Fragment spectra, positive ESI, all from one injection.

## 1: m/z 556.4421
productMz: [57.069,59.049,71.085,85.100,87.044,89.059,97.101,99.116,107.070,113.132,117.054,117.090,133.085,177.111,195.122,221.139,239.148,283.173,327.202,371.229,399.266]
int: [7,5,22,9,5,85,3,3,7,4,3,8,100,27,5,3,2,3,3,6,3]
assignment: ["C4H9+","C3H7O+","C5H11+","C6H13+","C4H7O2+","C4H9O2+",null,null,"C4H11O3+",null,null,"C6H13O2+","C6H13O3+","C8H17O4+","C8H19O5+",null,null,null,null,null,null]
Interpretation: Tentatively Octaethylene glycol monododecyl ether, CCCCCCCCCCCCOCCOCCOCCOCCOCCOCCOCCOCCO or a related isomer (C28H58O9, [M+NH4]+). Likely class: Organooxygen compounds. It comes off at 601 s.
Structure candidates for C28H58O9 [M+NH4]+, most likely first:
- Octaethylene glycol monododecyl ether, CCCCCCCCCCCCOCCOCCOCCOCCOCCOCCOCCOCCO, p=56%
- not listed, p=44%

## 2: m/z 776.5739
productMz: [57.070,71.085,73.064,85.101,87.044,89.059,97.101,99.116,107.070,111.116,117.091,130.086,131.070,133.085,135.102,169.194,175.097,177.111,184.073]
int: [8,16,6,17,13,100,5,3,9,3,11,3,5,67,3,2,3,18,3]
assignment: ["C4H9+","C5H11+","C4H9O+","C6H13+","C4H7O2+","C4H9O2+","C7H13+",null,"C4H11O3+",null,"C6H13O2+",null,"C6H11O3+","C6H13O3+",null,null,null,"C8H17O4+",null]
Interpretation: Tentative composition C38H82NO14+. Likely class: Organooxygen compounds. It comes off at 602 s.
Structure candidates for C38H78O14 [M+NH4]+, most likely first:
- CCCCCCCCCCCCOCCOCCOCCOCCOCCOCCOCCOCCOCCOCCOCCOCCOCCO, p=42%
- not listed, p=58%

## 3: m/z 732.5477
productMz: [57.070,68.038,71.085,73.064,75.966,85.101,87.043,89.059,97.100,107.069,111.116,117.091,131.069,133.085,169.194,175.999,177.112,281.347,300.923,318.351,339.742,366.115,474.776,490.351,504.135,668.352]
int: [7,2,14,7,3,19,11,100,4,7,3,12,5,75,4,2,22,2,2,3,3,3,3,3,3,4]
assignment: ["C4H9+",null,"C5H11+","C4H9O+",null,"C6H13+","C4H7O2+","C4H9O2+",null,"C4H11O3+",null,"C6H13O2+",null,"C6H13O3+","C12H25+",null,"C8H17O4+",null,null,null,null,null,null,null,null,null]
Interpretation: Tentatively CCCCCCCCCCCCOCCOCCOCCOCCOCCOCCOCCOCCOCCOCCOCCOCCO or a related isomer (C36H74O13, [M+NH4]+). Likely class: Organooxygen compounds. It comes off at 602 s.
Structure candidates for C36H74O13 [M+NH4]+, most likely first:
- CCCCCCCCCCCCOCCOCCOCCOCCOCCOCCOCCOCCOCCOCCOCCOCCO, p=40%
- not listed, p=60%

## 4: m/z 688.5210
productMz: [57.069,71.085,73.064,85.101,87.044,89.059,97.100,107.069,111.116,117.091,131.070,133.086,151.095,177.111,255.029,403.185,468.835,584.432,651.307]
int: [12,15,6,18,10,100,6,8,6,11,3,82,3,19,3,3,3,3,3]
assignment: ["C4H9+","C5H11+","C4H9O+","C6H13+","C4H7O2+","C4H9O2+","C7H13+","C4H11O3+","C8H15+","C6H13O2+",null,"C6H13O3+",null,"C8H17O4+",null,null,null,null,null]
Interpretation: Tentatively CCCCCCCCCCCCOCCOCCOCCOCCOCCOCCOCCOCCOCCOCCOCCO or a related isomer (C34H70O12, [M+NH4]+). It comes off at 603 s.
Structure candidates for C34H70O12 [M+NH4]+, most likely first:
- CCCCCCCCCCCCOCCOCCOCCOCCOCCOCCOCCOCCOCCOCCOCCO, p=57%
- not listed, p=43%

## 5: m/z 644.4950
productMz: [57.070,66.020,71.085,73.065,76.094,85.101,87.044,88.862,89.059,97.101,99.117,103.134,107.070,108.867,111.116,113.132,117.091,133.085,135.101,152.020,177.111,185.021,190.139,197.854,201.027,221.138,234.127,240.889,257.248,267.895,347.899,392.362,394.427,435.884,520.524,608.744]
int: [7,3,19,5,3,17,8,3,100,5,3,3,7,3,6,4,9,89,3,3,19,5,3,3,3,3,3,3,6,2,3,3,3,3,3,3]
assignment: ["C4H9+",null,"C5H11+","C4H9O+",null,"C6H13+","C4H7O2+",null,"C4H9O2+","C7H13+",null,null,"C4H11O3+",null,"C8H15+",null,"C6H13O2+","C6H13O3+",null,null,"C8H17O4+",null,null,null,null,null,null,null,null,null,null,null,null,null,null,null]
Interpretation: Tentatively CCCCCCCCCCCCOCCOCCOCCOCCOCCOCCOCCOCCOCCOCCO or a related isomer (C32H66O11, [M+NH4]+). Likely class: Organooxygen compounds. It comes off at 604 s.
Structure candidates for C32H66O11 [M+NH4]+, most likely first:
- CCCCCCCCCCCCOCCOCCOCCOCCOCCOCCOCCOCCOCCOCCO, p=51%
- not listed, p=49%

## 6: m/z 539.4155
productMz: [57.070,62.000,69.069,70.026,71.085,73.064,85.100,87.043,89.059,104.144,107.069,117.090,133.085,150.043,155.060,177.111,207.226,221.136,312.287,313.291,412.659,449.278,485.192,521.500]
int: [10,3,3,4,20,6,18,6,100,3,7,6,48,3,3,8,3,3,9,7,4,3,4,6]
assignment: ["C4H9+",null,null,null,"C5H11+","C4H9O+","C6H13+","C4H7O2+","C4H9O2+",null,"C4H11O3+","C6H13O2+","C6H13O3+",null,null,"C8H17O4+",null,null,null,null,null,null,null,null]
Interpretation: Tentatively Octaethylene glycol monododecyl ether, CCCCCCCCCCCCOCCOCCOCCOCCOCCOCCOCCOCCO or a related isomer (C28H58O9, [M+H]+). Likely class: Organooxygen compounds. It comes off at 607 s.
Structure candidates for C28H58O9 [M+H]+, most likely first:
- Octaethylene glycol monododecyl ether, CCCCCCCCCCCCOCCOCCOCCOCCOCCOCCOCCOCCO, p=70%
- not listed, p=30%

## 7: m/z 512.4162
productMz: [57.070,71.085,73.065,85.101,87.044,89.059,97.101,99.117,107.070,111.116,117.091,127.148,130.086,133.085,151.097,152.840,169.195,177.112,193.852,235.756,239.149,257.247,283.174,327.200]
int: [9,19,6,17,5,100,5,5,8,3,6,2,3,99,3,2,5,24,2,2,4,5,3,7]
assignment: ["C4H9+","C5H11+","C4H9O+","C6H13+","C4H7O2+","C4H9O2+","C7H13+","C7H15+","C4H11O3+",null,"C6H13O2+",null,null,"C6H13O3+",null,null,"C12H25+","C8H17O4+",null,null,"C10H23O6+","C16H33O2+",null,"C14H31O8+"]
Interpretation: Tentatively Dodecylheptaglycol, CCCCCCCCCCCCOCCOCCOCCOCCOCCOCCOCCO or a related isomer (C26H54O8, [M+NH4]+). It comes off at 608 s.
Structure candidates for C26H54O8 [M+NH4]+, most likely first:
- Dodecylheptaglycol, CCCCCCCCCCCCOCCOCCOCCOCCOCCOCCOCCO, p=68%
- not listed, p=32%

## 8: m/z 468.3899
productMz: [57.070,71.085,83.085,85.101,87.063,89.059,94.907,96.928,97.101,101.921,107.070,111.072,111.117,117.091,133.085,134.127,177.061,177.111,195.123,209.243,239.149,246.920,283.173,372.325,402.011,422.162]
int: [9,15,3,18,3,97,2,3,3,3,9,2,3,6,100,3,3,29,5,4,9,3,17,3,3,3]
assignment: ["C4H9+","C5H11+",null,"C6H13+",null,null,null,null,null,null,"C4H11O3+",null,null,"C6H13O2+",null,null,null,null,null,null,"C10H23O6+",null,"C12H27O7+",null,null,null]
Interpretation: Tentatively Hexaethylene glycol monododecyl ether, CCCCCCCCCCCCOCCOCCOCCOCCOCCOCCO or a related isomer (C24H50O7, [M+NH4]+). Likely class: Organooxygen compounds. It comes off at 609 s.
Structure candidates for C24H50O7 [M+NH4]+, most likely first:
- Hexaethylene glycol monododecyl ether, CCCCCCCCCCCCOCCOCCOCCOCCOCCOCCO, p=55%
- not listed, p=45%

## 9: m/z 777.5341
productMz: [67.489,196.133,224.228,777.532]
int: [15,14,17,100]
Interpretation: Tentative composition C39H78NaO13+. Another ion of the same compound would help confirm this. It comes off at 610 s.

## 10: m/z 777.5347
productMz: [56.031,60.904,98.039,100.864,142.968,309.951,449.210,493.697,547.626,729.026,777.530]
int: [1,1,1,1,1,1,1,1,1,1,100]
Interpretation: Tentative composition C39H78NaO13+. Another ion of the same compound would help confirm this. It comes off at 613 s.

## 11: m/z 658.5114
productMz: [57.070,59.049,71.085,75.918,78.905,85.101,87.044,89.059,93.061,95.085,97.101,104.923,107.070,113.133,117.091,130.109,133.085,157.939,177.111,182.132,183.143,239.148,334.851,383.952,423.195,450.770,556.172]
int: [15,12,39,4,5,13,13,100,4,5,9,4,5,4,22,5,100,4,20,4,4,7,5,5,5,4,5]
assignment: ["C4H9+","C3H7O+","C5H11+",null,null,"C6H13+","C4H7O2+","C4H9O2+",null,"C7H11+","C7H13+",null,"C4H11O3+","C8H17+","C6H13O2+",null,"C6H13O3+",null,"C8H17O4+",null,null,"C10H23O6+",null,null,null,null,null]
Interpretation: Tentatively C13-Alcohol-10-ethoxylate, CCCCCCCCCCCCCOCCOCCOCCOCCOCCOCCOCCOCCOCCOCCO or a related isomer (C33H68O11, [M+NH4]+). It comes off at 614 s.
Structure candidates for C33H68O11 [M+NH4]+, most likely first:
- C13-Alcohol-10-ethoxylate, CCCCCCCCCCCCCOCCOCCOCCOCCOCCOCCOCCOCCOCCOCCO, p=24%
- CC(C)CCCCCCCCCCOCCOCCOCCOCCOCCOCCOCCOCCOCCOCCO, p=4%
- not listed, p=72%

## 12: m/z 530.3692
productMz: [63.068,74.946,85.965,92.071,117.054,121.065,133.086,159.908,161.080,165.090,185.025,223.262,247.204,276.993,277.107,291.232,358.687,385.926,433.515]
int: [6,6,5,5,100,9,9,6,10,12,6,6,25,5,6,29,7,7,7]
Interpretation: Ranked ion formulas (unconfirmed): C28H52NO8+, score 0.60. Under C28H52NO8+: assigned ions: 277.107 C15H17O5+, 247.204 C17H27O+, 165.090 C10H13O2+, 161.080 C7H13O4+, 121.065 C8H9O+, 117.054 C5H9O3+. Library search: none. It comes off at 618 s.

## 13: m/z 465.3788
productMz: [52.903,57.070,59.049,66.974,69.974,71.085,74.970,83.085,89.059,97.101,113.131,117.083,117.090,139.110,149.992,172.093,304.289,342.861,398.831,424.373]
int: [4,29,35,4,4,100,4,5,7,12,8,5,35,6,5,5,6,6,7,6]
assignment: [null,"C4H9+","C3H7O+",null,null,"C5H11+",null,"C6H11+",null,"C7H13+","C8H17+",null,"C6H13O2+",null,null,null,null,null,null,null]
Interpretation: C25H53O7+; most likely C25H52O7 as [M+H]+. No structure assigned. It comes off at 619 s.

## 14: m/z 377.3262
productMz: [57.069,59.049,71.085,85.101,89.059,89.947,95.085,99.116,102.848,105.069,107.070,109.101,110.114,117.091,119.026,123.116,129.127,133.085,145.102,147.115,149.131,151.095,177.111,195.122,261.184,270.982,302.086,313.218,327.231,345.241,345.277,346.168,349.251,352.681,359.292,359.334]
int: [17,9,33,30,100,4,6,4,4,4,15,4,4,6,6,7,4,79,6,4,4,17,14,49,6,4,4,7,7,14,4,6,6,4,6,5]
assignment: ["C4H9+","C3H7O+","C5H11+","C6H13+",null,null,"C7H11+",null,null,null,"C4H11O3+","C8H13+",null,"C6H13O2+",null,"C9H15+",null,null,"C11H13+",null,null,"C6H15O4+",null,"C8H19O5+",null,null,null,null,null,null,null,null,null,null,null,null]
Interpretation: Tentatively 2-[2-[2-(2-tridecoxyethoxy)ethoxy]ethoxy]ethanol, CCCCCCCCCCCCCOCCOCCOCCOCCO or a related isomer (C21H44O5, [M+H]+). It comes off at 626 s.
Structure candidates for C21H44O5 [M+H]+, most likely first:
- 2-[2-[2-(2-tridecoxyethoxy)ethoxy]ethoxy]ethanol, CCCCCCCCCCCCCOCCOCCOCCOCCO, p=55%
- not listed, p=45%

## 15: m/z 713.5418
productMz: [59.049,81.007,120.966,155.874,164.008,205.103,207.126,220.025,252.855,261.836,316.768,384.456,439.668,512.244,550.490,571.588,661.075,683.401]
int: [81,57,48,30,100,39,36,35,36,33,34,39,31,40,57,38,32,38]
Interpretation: Tentative composition C37H77O12+. This scan alone may not settle the call. It comes off at 629 s.

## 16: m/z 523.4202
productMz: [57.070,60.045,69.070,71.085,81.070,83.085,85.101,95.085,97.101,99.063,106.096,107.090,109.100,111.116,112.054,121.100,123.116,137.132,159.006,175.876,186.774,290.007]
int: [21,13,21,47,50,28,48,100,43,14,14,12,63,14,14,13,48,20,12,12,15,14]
assignment: ["C4H9+",null,"C5H9+","C5H11+","C6H9+","C6H11+","C6H13+","C7H11+","C7H13+",null,null,null,"C8H13+","C8H15+",null,"C9H13+","C9H15+","C10H17+",null,null,null,null]
Interpretation: C28H59O8+; most likely C28H58O8 as [M+H]+. No structure assigned. Likely class: Organooxygen compounds. This scan alone may not settle the call. It comes off at 632 s.
Structure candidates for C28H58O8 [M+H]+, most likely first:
- CCCCCCCCCCCCCCOCCOCCOCCOCCOCCOCCOCCO, p=30%
- not listed, p=70%

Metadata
Source given for the study: environmental samples
Acquired on: LTQ Orbitrap Elite
Sample metadata: setting: river water (Tijuana River); material: seawater or river water; latitude and longitude as deposited: 32.55 N, 117.08 W; site: Tijuana River; method: LC-MS/MS positive mode, LTQ Orbitrap Elite; extract: PPL solid-phase extraction
Data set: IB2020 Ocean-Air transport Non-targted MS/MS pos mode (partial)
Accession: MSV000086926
